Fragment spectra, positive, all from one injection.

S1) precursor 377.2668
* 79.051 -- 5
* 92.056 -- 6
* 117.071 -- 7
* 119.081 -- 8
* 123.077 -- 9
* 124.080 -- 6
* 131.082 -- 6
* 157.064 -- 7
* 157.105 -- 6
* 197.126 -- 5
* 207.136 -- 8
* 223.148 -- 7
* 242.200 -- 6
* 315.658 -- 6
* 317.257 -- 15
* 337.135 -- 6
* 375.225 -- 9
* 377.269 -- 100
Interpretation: Ion formula probably C23H37O4+. This scan alone may not settle the call. RT 8.9 min.

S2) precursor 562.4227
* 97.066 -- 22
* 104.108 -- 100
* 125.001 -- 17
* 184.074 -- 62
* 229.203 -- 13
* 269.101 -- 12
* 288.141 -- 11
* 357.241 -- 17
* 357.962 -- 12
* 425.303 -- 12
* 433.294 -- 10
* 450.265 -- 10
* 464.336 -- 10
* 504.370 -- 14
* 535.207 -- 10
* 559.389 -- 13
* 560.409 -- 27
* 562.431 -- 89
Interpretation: By mass alone: 104.108 C5H14NO+. Often a marker: 104.108 (choline); isomers are possible. Formula: undetermined. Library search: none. RT 8.9 min.

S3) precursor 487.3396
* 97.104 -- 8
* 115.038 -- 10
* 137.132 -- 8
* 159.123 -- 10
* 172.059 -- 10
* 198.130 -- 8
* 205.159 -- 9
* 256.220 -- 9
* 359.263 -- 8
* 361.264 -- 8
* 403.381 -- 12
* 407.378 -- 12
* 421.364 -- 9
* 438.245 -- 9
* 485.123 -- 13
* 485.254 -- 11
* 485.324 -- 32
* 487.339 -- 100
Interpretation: By mass alone: 137.132 C10H17+. Formula: undetermined. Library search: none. RT 9.0 min.

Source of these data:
Organism: Homo sapiens
Instrument: maXis 4G
Preparation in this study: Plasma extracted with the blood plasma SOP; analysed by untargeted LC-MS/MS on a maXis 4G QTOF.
Clinical group: healthy
Material: blood plasma
Dataset: Nobel twin study blood plasma
